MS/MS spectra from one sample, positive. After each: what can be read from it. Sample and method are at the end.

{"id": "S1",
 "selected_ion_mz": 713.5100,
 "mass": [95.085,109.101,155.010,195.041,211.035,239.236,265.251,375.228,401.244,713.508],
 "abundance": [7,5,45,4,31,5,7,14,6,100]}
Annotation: Small ions: 109.101 C8H13+, 95.085 C7H11+. Ranked ion formulas (unconfirmed): C40H74O8P+ (100% of fragment height). RT 2498 s.

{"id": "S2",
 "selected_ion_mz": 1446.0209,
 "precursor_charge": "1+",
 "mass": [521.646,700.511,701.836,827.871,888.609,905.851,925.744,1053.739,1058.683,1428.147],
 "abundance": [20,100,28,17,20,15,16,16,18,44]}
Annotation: Tentative composition C76H151O20P2+. This ion alone may not settle the call. Much of the strong signal is not assigned to this ion. RT 2557 s.

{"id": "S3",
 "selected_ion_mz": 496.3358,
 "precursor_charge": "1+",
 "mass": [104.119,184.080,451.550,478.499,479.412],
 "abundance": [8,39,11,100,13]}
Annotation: Tentative composition C24H51NO7P+. Much of the strong signal is not assigned to this ion. RT 3042 s.

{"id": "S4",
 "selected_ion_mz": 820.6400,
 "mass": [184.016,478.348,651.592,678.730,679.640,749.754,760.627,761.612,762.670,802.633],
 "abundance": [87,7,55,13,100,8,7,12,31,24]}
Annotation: Neutral losses: H2O to 802.633. Tentative composition C52H86NO6+. RT 3213 s.

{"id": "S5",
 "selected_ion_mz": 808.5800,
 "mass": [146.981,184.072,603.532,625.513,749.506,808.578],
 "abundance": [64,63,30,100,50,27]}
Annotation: Neutral losses: C3H9N to 749.506. Fragment formulas: 749.506 C41H75NaO8P+, 146.981 C2H5NaO4P+. Tentative composition C44H84NNaO8P+. Class: Glycerophospholipids. RT 3336 s.

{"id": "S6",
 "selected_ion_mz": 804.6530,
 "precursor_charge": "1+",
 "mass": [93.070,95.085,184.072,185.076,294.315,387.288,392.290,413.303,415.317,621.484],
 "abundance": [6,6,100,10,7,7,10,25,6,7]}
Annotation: Small ions: 95.085 C7H11+, 93.070 C7H9+. RT 3438 s.

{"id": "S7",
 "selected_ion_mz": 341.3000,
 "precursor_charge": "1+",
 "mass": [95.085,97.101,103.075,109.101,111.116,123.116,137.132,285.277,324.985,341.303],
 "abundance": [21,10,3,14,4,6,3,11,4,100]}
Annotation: Small ions: 137.132 C10H17+, 123.116 C9H15+, 111.116 C8H15+, 109.101 C8H13+, 103.075 C5H11O2+, 97.101 C7H13+, 95.085 C7H11+. RT 3544 s.

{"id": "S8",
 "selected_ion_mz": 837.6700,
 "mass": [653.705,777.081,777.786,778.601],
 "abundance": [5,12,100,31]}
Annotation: Tentative composition C47H93N2NaO6P+. The selected precursor is its M+2 isotope peak. RT 3616 s.

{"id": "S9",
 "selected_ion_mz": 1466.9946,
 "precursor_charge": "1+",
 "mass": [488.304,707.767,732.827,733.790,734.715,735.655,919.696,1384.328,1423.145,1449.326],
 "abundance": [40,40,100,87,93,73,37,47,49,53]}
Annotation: Tentative composition C81H146NO17P2+. Much of the strong signal is not assigned to this ion. RT 3773 s.

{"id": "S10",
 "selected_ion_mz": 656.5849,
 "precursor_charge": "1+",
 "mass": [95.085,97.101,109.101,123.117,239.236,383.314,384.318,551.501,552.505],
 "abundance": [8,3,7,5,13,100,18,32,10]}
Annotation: Small ions: 109.101 C8H13+, 95.085 C7H11+. RT 3782 s.

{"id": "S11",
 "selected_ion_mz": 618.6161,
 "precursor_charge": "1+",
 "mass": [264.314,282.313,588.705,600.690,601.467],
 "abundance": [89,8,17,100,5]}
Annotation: Ion formula C41H80NO2+; adduct and structure open. This scan alone may not settle the call. Much of the strong signal is not assigned to this ion. RT 3793 s.

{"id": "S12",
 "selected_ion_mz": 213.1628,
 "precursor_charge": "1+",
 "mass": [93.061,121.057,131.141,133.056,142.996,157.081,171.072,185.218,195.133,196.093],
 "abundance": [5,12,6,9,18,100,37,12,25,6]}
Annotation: Tentative composition C16H21+. This scan alone may not settle the call. Much of the strong signal is not assigned to this ion. RT 3870 s.

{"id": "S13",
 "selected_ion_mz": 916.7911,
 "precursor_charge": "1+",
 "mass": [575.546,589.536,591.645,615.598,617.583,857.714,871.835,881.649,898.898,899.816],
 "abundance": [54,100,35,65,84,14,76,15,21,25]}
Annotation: Peaks explained: 617.583 C41H77O3+, 589.536 C35H73O6+. Tentative composition C57H106NO7+. RT 3909 s.

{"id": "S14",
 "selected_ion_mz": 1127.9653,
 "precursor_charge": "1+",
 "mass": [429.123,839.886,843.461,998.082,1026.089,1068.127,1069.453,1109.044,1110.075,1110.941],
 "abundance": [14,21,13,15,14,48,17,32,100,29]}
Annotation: Neutral losses: NH3 to 1110.941. RT 3994 s.

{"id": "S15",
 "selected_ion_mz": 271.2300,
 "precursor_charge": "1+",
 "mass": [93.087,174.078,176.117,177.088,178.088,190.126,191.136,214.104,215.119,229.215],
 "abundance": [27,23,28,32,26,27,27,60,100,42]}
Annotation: No confident match or formula. RT 3998 s.

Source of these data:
Organism: Mus musculus
MS platform: LTQ Orbitrap Velos
Sample metadata: material: lung; method: lipidomics LC-MS/MS positive mode, LTQ Orbitrap Velos; time: 4 days
Data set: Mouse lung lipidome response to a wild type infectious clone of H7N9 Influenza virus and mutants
